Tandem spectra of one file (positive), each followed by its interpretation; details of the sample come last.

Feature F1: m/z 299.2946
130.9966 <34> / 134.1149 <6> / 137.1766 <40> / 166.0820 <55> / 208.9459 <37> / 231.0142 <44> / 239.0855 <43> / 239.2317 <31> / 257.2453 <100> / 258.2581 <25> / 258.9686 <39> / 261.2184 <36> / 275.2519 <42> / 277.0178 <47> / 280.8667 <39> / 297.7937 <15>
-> Tentative composition C19H39O2+. Much of the strong signal is not assigned to this ion. It comes off at 44 s.

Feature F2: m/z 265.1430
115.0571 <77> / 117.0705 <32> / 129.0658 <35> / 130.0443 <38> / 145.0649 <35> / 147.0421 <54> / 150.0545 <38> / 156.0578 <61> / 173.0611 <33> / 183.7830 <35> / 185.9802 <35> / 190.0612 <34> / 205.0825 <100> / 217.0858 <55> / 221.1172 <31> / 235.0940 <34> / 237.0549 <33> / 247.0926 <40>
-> Tentative composition C15H21O4+. Much of the strong signal is not assigned to this ion. It comes off at 224 s.

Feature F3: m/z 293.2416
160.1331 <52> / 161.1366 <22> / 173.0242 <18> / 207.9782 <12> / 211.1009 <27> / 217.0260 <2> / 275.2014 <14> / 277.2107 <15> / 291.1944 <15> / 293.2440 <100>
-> Tentatively Edetol, CC(O)CN(CCN(CC(C)O)CC(C)O)CC(C)O (C14H32N2O4, [M+H]+). It comes off at 366 s.

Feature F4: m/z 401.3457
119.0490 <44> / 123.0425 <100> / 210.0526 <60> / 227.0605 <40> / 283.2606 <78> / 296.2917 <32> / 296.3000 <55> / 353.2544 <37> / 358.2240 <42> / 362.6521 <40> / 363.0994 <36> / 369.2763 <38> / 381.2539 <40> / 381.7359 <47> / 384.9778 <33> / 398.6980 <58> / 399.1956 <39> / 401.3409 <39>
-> Tentative composition C23H46NO4+. What was isolated is the M+1 isotope of that ion. It comes off at 367 s.

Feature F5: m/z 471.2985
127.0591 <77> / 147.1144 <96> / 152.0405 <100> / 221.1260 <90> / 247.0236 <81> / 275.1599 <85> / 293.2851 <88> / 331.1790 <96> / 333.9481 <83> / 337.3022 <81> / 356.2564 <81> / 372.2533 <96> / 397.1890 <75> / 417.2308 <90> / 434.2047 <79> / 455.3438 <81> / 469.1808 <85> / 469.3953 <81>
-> Ion formula C22H47O8S+; adduct and structure open. A better scan would help confirm this. Much of the strong signal is not assigned to this ion. It comes off at 439 s.

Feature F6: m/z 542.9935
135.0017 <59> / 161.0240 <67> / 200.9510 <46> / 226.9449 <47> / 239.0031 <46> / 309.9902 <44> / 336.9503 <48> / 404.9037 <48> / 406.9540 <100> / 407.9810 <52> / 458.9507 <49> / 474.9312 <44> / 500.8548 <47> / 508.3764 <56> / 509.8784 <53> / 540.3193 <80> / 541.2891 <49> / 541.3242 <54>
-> Reads as inorganic or metal-containing ion. It comes off at 596 s.

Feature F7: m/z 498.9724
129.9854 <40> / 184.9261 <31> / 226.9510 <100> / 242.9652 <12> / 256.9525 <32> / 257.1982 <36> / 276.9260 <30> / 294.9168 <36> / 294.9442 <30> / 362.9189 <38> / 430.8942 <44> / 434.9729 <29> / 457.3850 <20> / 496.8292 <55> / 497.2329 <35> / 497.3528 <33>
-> Reads as inorganic or metal-containing ion. It comes off at 606 s.

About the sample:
Organism: Homo sapiens
MS platform: maXis
Study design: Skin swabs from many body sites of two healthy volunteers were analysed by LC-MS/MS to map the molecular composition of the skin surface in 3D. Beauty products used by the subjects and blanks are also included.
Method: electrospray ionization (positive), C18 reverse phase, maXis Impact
Material: skin swab
Clinical group: healthy
Extract: ethanol-water (1:1)
Project: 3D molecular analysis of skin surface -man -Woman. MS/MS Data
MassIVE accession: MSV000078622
